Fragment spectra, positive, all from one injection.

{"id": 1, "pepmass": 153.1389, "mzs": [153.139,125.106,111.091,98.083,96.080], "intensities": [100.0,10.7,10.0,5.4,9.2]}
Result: Ion formula C9H17N2+; adduct and structure open. Class: Azepanes. Observed at 11.7 min.
Fragment ions: 96.080: C6H10N+; 111.091: C6H11N2+; 153.139: precursor

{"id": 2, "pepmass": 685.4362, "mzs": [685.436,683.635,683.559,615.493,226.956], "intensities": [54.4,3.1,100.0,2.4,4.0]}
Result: Tentative composition C42H63NaO4P+. This ion alone may not settle the call. Observed at 11.7 min.

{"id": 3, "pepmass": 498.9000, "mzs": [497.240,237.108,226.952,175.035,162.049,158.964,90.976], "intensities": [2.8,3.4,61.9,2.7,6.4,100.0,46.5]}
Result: Likely salt cluster ion: C7H3O10F6Na6+. Observed at 11.8 min.

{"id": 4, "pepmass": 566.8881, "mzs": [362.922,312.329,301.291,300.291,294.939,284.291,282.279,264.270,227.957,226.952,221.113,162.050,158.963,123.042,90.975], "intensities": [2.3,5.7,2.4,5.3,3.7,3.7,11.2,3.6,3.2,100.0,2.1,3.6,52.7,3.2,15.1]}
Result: Likely inorganic or metal-containing ion. Observed at 11.8 min.

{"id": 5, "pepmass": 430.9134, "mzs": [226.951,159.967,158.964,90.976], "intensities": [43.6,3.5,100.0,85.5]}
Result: Likely inorganic or metal-containing ion. Observed at 11.8 min.

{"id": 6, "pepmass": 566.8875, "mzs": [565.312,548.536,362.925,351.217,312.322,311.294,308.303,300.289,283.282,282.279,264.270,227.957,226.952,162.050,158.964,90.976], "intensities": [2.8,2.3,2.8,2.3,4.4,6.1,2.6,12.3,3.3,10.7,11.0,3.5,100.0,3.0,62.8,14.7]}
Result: Likely inorganic or metal-containing ion. Observed at 11.8 min.

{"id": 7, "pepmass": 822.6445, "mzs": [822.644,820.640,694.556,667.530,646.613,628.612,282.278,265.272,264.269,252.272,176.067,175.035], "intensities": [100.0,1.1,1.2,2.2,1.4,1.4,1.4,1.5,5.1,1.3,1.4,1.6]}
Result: Tentatively the lipid HexCer 40:1;O3 (C46H89NO9, [M+Na]+). Observed at 12.2 min.
Fragment ions: 264.269: C18H34N+; 282.278: C18H36NO+; 667.530: C43H71O5+; 694.556: C39H77NNaO7+

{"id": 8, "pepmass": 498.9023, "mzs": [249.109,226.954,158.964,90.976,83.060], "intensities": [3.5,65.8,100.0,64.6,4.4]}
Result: Likely salt cluster ion: C7H3O10F6Na6+. Observed at 12.3 min.

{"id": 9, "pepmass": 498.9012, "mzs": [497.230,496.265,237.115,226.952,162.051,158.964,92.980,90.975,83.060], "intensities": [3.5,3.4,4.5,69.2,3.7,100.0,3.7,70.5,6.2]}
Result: Likely salt cluster ion: C7H3O10F6Na6+. Observed at 12.3 min.

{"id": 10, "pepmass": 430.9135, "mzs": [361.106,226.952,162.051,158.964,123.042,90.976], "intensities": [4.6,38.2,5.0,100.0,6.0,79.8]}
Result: Likely inorganic or metal-containing ion. Observed at 12.3 min.

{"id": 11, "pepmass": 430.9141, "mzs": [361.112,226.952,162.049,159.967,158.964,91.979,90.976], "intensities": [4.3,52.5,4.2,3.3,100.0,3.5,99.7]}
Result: Likely salt cluster ion: C6H6O12Na7+. Observed at 12.3 min.

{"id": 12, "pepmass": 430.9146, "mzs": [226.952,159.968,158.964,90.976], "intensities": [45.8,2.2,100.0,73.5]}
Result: Likely salt cluster ion: C6H6O12Na7+. Observed at 12.5 min.

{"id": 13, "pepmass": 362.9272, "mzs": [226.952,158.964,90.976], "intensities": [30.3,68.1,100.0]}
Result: Likely salt cluster ion: C5H5O10Na6+. Observed at 12.5 min.

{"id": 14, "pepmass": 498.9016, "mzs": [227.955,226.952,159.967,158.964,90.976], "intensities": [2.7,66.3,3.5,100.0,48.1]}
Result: Likely salt cluster ion: C7H3O10F6Na6+. Observed at 12.5 min.

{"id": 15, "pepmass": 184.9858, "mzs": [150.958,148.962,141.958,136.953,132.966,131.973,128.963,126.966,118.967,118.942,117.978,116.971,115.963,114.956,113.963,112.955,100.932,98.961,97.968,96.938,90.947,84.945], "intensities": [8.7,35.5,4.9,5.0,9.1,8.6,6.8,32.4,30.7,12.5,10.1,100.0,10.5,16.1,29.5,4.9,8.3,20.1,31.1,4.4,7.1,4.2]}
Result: Likely inorganic or metal-containing ion. Observed at 12.9 min.

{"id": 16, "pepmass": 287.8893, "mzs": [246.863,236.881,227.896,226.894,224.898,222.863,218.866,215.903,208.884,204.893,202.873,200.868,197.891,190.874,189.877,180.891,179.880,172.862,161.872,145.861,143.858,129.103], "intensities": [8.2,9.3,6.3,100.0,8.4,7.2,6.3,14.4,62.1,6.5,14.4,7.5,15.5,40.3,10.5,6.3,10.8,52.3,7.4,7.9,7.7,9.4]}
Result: Likely inorganic or metal-containing ion. Observed at 13.0 min.

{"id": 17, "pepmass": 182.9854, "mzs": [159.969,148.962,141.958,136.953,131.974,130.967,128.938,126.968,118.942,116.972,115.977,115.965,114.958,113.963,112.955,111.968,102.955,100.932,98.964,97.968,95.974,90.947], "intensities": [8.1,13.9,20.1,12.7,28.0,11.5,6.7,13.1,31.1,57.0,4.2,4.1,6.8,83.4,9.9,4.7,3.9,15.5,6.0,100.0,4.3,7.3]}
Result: Likely inorganic or metal-containing ion. Observed at 13.1 min.

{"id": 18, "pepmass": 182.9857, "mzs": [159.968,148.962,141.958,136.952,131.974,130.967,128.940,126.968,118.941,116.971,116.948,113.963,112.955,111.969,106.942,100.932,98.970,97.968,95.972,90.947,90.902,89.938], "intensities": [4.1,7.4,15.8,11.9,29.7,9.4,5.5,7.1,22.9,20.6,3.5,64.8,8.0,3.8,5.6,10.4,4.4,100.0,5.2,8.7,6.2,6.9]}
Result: Likely inorganic or metal-containing ion. Observed at 13.6 min.

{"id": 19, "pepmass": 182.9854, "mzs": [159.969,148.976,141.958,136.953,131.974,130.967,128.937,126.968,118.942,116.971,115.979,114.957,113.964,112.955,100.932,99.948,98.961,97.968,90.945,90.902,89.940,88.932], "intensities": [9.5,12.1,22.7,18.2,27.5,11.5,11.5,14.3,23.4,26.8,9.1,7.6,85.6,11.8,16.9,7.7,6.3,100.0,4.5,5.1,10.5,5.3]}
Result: Likely inorganic or metal-containing ion. Observed at 13.6 min.

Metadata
Organism: Kyphosus hawaiiensis
Mass spectrometer: maXis
Study design: Untargeted metabolomics of gut sections from Kyphosus fish fed monodiets of seaweeds (Sargassum, Gracilaria or a mixture) in captivity, compared with wild-caught fish. The design compares diets and gut sections.
Preparation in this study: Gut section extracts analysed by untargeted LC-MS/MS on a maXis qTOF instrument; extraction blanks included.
Setting: wild-caught
Material: gut (foregut or midgut)
Treatment: wild diet
Project: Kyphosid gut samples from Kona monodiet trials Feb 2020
